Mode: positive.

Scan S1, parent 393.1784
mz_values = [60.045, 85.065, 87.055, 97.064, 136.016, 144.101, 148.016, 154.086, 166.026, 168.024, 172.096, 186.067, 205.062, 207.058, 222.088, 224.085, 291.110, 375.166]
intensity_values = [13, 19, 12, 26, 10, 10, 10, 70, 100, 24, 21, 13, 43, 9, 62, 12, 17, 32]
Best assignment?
Losses from the precursor: H2O to 375.166. By mass alone: 87.055 C3H7N2O+, 60.045 C2H6NO+. Tentative formulas, best first: C15H29N4O6S+, score 0.17. It comes off at 5.8 min.

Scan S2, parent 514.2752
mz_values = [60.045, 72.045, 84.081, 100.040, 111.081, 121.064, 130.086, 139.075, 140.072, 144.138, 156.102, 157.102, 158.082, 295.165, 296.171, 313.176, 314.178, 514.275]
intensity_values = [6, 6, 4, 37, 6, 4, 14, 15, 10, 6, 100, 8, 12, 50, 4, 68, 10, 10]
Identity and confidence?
Tentative formulas, best first: C22H45NO10P+, score 0.69; C27H41NNaO7+, score 0.12; C24H40N3O9+, score 0.10. Under C22H45NO10P+: peaks explained: 313.176 C13H30O6P+, 295.165 C13H28O5P+, 158.082 C7H12NO3+, 157.102 C12H13+, 156.102 C8H14NO2+, 144.138 C8H18NO+, 140.072 C7H10NO2+, 139.075 C8H11O2+, 130.086 C6H12NO2+, 121.064 C8H9O+, 111.081 C7H11O+, 100.040 C4H6NO2+, 84.081 C5H10N+, 72.045 C3H6NO+, 60.045 C2H6NO+. It comes off at 5.8 min.

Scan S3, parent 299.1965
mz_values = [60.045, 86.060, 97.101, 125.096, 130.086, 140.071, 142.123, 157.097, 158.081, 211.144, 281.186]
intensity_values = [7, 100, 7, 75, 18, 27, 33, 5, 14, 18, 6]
ann = ["C2H6NO+", "C4H8NO+", "C7H13+", "C8H13O+", "C6H12NO2+", "C7H10NO2+", "C8H16NO+", "C7H13N2O2+", "C7H12NO3+", "C11H19N2O2+", "C15H25N2O3+"]
Which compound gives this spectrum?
Best ion formula, uncertain: C15H27N2O4+. (p = 0.66). It comes off at 5.8 min.

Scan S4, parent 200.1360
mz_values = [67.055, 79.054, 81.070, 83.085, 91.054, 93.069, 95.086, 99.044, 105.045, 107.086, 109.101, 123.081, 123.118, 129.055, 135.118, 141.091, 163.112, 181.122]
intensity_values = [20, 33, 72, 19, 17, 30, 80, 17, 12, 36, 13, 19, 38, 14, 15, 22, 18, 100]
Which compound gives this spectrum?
By mass alone: 123.118 C9H15+. It comes off at 5.8 min.

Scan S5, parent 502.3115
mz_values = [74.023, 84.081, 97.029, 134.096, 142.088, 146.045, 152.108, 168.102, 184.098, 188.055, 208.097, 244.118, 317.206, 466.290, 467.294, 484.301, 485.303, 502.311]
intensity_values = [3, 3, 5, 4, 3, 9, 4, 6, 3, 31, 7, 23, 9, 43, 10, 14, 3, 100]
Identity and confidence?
Losses from the precursor: H2O to 484.301, 2 H2O to 466.290. By mass alone: 134.096 C9H12N+, 84.081 C5H10N+, 74.023 C2H4NO2+. It comes off at 5.9 min.

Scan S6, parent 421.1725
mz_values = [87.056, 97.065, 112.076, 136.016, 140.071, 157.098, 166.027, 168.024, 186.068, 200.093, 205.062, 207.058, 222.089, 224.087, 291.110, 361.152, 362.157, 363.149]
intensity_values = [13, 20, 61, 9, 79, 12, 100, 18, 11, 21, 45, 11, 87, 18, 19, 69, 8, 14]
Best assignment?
Losses from the precursor: C2H4O2 to 361.152, C12H20O10 to 97.065. By mass alone: 87.056 C3H7N2O+. It comes off at 5.9 min.

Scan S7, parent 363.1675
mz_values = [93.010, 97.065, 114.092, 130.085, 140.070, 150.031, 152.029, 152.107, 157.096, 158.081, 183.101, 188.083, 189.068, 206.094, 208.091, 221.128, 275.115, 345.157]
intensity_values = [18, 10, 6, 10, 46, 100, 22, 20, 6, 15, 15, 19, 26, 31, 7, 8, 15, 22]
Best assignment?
Losses from the precursor: H2O to 345.157. Tentative formulas, best first: C14H27N4O5S+, score 0.09. It comes off at 5.9 min.

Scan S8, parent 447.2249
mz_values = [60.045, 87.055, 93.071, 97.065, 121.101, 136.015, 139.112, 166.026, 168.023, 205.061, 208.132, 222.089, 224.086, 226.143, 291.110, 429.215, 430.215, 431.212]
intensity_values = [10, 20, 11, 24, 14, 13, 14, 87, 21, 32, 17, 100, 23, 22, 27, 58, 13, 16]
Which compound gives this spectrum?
Losses from the precursor: H2O to 429.215. By mass alone: 121.101 C9H13+, 93.071 C7H9+, 87.055 C3H7N2O+, 60.045 C2H6NO+. It comes off at 5.9 min.

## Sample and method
Organism or sample type: Streptomyces coelicolor
Mass spectrometer: ESI-qQTOF Impact II
Strain: M1146-epn/tmc
Method: positive mode LC-MS/MS
Extract: ethyl acetate crude extract
Genotype: heterologous expression of epn/tmc cluster
Medium: A1 medium
Title: Streptomyces sp. BRA-346 HeterologousExpression
Tags: Marine Bacteria, Heterologous Expression, Epoxyketone peptides, Proteasome inhibitors, Metabolomics, NP3_MS_Workflow
